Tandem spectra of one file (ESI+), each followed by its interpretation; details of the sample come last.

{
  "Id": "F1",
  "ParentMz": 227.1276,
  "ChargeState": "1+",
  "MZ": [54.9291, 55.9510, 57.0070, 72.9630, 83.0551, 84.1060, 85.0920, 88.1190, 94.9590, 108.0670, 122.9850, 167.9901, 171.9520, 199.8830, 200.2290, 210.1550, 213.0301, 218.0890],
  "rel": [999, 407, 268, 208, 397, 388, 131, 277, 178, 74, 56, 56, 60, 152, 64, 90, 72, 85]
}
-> Composition C12H19O4+; not identified further. A better scan would help confirm this. Much of the strong signal is not assigned to this ion. Retention 58.1 min.

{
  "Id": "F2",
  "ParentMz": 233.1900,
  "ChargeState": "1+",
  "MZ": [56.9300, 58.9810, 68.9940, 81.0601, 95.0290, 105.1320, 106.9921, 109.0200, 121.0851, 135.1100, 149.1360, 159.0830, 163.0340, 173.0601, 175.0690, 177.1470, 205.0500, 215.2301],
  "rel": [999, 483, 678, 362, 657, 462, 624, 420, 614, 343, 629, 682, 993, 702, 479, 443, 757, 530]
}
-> Ion formula probably C16H25O+. Much of the strong signal is not assigned to this ion. Retention 58.1 min.

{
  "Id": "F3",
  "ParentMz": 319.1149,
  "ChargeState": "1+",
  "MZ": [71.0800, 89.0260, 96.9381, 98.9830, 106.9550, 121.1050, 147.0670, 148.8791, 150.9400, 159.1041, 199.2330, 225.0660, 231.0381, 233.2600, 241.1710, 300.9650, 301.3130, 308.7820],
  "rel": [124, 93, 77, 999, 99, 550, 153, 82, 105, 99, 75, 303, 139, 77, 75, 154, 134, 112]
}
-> Ion formula probably C15H20NaO6+. Much of the strong signal is not assigned to this ion. Retention 58.1 min.

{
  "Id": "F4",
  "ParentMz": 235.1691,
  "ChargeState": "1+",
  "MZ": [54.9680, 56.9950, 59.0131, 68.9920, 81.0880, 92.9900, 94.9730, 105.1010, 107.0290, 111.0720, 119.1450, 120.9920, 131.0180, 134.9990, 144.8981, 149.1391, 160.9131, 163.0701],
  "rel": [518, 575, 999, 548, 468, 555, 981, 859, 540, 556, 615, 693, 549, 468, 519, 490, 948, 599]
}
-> Ion formula probably C15H23O2+. Much of the strong signal is not assigned to this ion. Retention 58.1 min.

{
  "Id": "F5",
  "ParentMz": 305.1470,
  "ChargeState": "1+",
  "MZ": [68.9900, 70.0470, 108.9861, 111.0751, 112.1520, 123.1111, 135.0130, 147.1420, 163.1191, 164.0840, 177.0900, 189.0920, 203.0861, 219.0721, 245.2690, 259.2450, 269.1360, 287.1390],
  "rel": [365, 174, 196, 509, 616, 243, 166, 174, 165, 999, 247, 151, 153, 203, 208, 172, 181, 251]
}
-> Ion formula probably C14H22N2NaO4+. A better scan would help confirm this. Much of the strong signal is not assigned to this ion. Retention 58.1 min.

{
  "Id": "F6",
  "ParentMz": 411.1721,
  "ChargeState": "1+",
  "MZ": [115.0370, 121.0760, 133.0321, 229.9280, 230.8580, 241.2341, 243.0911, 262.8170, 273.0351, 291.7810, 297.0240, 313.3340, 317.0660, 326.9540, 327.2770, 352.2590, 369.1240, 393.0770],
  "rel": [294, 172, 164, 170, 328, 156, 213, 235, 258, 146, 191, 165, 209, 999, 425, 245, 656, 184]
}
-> Neutral losses: C3H6 to 369.1240. Retention 58.1 min.

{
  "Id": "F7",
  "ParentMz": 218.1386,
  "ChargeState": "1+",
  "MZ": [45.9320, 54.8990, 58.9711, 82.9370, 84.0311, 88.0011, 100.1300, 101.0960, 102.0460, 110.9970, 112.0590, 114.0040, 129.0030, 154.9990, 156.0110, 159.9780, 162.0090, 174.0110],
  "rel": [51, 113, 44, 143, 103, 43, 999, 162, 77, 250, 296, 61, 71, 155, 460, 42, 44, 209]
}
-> Ion formula probably C10H20NO4+. Much of the strong signal is not assigned to this ion. Retention 58.1 min.

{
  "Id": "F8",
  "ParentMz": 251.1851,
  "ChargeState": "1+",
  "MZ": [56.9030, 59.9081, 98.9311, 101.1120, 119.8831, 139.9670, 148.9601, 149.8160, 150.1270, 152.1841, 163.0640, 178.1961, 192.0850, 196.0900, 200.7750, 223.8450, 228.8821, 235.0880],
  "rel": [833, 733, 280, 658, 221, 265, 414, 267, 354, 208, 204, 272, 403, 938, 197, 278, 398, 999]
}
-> Unassigned. Retention 58.1 min.

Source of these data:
Source: Homo sapiens
MS platform: Orbitrap Eclipse
Preparation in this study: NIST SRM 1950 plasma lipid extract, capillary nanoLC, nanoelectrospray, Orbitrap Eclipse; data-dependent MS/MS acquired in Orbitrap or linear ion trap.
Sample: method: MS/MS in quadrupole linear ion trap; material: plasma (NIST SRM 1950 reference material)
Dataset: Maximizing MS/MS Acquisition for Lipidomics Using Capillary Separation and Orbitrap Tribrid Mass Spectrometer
Keywords: lipidomics, nanoLC, tribrid instrument
